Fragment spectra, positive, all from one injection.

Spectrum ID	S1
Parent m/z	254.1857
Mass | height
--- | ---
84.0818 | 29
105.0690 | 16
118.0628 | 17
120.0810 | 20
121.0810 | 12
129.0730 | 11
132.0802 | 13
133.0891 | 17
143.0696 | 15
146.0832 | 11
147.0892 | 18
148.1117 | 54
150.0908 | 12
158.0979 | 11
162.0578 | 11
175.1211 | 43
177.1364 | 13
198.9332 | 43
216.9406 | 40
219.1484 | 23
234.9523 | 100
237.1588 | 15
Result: Mass differences fit NH3 to 237.1588, H2O + NH3 to 219.1484. Small ions: 120.0810 C8H10N+, 84.0818 C5H10N+. Possible markers: 120.0810 (phenylalanine immonium), 84.0818 (lysine or pipecolate immonium). Retention time: 0.8 min.

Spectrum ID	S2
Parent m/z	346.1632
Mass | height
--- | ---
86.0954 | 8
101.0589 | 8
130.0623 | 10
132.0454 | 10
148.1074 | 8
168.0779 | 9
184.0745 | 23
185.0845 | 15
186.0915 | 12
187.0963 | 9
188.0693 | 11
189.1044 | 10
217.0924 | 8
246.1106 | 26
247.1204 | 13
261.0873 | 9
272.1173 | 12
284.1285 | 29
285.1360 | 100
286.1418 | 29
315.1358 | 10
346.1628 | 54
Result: Small ions: 148.1074 C5H14N3O2+. Retention time: 0.9 min.

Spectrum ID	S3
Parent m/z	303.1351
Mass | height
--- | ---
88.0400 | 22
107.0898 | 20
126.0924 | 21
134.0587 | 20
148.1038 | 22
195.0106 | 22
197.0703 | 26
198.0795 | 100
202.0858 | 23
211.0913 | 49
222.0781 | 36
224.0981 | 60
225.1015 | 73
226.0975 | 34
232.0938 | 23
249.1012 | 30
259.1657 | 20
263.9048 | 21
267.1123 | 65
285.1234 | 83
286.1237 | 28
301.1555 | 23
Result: Best ion formula, uncertain: C16H19N2O4+. Much of the strong signal is not assigned to this ion. Retention time: 1.2 min.

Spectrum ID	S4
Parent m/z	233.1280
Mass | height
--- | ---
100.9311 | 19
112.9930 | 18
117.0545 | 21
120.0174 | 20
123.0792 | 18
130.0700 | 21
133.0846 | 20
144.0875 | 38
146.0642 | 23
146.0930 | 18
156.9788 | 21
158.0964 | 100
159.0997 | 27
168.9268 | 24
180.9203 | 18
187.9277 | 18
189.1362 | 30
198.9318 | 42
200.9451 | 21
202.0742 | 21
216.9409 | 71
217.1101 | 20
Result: Mass differences fit C2H5NO2 to 158.0964. Small ions: 158.0964 C11H12N+. Retention time: 2.0 min.

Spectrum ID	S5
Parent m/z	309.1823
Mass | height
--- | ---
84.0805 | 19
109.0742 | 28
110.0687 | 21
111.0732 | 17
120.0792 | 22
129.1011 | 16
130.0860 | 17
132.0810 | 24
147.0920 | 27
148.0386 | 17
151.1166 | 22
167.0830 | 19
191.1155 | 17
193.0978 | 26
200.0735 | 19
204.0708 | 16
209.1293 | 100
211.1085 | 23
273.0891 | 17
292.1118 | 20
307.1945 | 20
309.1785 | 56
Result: Small ions: 147.0920 C9H11N2+, 132.0810 C9H10N+, 84.0805 C5H10N+. Possible markers: 84.0805 (lysine or pipecolate immonium). Retention time: 2.6 min.

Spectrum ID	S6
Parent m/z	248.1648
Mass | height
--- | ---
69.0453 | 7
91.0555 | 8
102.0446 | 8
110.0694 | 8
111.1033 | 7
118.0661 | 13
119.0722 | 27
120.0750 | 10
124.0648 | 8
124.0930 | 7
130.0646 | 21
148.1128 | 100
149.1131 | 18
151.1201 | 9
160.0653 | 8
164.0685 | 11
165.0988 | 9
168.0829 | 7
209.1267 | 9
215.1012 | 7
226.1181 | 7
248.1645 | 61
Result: Likely formula C15H21NO2 ([M+H]+, ion C15H22NO2+). Confidence 0.79. Retention time: 2.7 min.
Assigned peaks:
- 91.0555 = C7H7+
- 118.0661 = C8H8N+
- 119.0722 = C8H9N+•
- 130.0646 = C9H8N+
- 148.1128 = C10H14N+
- 248.1645 = precursor

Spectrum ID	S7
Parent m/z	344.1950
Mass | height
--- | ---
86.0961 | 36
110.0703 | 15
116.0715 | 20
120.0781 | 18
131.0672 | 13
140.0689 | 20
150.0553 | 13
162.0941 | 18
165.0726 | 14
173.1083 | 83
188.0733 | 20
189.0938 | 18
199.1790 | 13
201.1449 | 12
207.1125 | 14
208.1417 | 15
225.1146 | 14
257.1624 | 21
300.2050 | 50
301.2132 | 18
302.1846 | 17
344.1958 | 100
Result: Mass differences fit C2H2O to 302.1846, CO2 to 300.2050. Small ions: 116.0715 C5H10NO2+, 86.0961 C5H12N+. Possible markers: 86.0961 (leucine or isoleucine immonium). Retention time: 2.8 min.

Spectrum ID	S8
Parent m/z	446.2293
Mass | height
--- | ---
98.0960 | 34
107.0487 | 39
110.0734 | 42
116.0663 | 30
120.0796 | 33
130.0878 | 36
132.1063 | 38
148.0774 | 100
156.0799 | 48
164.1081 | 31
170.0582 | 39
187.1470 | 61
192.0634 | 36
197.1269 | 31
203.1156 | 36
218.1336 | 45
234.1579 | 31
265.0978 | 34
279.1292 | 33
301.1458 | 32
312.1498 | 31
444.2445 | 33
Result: Small ions: 164.1081 C10H14NO+, 130.0878 C6H12NO2+, 98.0960 C6H12N+. Retention time: 3.2 min.

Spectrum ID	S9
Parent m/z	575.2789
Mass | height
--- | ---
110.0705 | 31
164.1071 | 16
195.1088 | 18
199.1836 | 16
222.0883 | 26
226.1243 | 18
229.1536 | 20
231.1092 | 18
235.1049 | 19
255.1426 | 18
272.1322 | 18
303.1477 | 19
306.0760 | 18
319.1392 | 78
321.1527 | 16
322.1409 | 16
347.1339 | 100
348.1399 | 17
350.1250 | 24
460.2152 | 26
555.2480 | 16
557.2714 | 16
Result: Mass differences fit H2O to 557.2714. Retention time: 3.3 min.

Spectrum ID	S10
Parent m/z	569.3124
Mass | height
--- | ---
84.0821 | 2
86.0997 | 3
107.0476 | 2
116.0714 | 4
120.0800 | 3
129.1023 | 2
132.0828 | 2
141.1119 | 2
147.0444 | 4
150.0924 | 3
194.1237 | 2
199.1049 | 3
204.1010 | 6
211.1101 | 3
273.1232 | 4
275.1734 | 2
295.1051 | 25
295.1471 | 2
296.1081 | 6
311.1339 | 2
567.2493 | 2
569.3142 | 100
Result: Small ions: 150.0924 C9H12NO+, 116.0714 C5H10NO2+, 84.0821 C5H10N+. Retention time: 3.3 min.

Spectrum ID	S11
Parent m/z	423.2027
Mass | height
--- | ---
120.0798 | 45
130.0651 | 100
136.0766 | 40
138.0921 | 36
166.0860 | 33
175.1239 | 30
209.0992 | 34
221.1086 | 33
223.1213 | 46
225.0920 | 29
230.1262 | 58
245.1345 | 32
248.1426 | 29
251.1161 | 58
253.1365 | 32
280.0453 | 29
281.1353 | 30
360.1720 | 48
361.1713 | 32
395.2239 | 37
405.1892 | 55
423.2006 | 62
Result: Small ions: 130.0651 C9H8N+. Possible markers: 130.0651 (indole methylene). Retention time: 3.6 min.

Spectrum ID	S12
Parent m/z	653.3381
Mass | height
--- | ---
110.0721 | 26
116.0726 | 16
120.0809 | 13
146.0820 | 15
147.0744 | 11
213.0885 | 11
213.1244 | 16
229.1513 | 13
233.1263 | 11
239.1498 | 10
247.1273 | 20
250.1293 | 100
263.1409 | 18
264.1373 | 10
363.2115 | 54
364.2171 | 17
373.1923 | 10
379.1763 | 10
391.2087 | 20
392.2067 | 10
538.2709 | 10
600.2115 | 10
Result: Small ions: 146.0820 C6H12NO3+, 120.0809 C8H10N+. Retention time: 3.7 min.

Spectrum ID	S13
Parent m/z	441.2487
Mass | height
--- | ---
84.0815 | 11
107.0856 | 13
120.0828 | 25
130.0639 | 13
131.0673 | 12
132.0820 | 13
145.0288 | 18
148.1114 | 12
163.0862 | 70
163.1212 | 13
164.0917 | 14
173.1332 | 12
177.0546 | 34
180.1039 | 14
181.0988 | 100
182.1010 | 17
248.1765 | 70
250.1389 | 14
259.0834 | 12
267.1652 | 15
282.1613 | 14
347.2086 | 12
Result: Small ions: 173.1332 C13H17+, 132.0820 C9H10N+, 107.0856 C8H11+, 84.0815 C5H10N+. Retention time: 3.9 min.

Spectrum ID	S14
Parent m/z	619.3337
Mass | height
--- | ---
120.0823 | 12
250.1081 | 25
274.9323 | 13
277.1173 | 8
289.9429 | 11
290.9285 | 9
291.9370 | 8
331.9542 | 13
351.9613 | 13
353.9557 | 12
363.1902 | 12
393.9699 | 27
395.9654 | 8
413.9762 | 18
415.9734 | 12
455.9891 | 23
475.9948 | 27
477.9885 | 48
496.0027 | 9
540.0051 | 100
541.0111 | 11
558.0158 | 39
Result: Small ions: 120.0823 C8H10N+. Retention time: 4.3 min.

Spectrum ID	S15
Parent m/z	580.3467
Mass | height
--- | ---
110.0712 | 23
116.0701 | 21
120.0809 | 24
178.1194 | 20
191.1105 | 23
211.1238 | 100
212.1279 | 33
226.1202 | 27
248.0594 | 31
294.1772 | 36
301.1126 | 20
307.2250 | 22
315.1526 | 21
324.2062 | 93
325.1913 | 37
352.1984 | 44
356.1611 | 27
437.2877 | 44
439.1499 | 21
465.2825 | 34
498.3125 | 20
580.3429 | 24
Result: Small ions: 120.0809 C8H10N+, 116.0701 C5H10NO2+. Possible markers: 120.0809 (phenylalanine immonium). Retention time: 4.3 min.

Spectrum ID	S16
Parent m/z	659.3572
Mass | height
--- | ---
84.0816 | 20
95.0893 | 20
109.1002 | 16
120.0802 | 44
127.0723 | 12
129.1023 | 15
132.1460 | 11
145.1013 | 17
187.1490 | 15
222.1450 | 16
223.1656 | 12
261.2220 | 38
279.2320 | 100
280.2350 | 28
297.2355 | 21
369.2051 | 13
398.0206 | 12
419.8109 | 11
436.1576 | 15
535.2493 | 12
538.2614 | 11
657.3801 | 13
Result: Small ions: 145.1013 C11H13+, 84.0816 C5H10N+. Possible markers: 84.0816 (lysine or pipecolate immonium). Retention time: 6.6 min.

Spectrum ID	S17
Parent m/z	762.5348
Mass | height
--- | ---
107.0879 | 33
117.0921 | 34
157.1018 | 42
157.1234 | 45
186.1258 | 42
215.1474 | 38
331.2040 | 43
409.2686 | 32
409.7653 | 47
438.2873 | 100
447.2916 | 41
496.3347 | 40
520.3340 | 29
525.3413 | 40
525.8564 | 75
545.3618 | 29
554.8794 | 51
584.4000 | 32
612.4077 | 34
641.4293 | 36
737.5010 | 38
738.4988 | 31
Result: Small ions: 157.1234 C9H17O2+, 157.1018 C12H13+, 117.0921 C6H13O2+. Retention time: 12.3 min.

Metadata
Organism: Mus musculus
Instrument: maXis
This injection: treatment stage: Treatment; treatment: HMO in drinking water; time: day of treatment: d3; method: C18 reverse phase, positive ESI LC-MS/MS; material: feces
Tags: Metabolomics
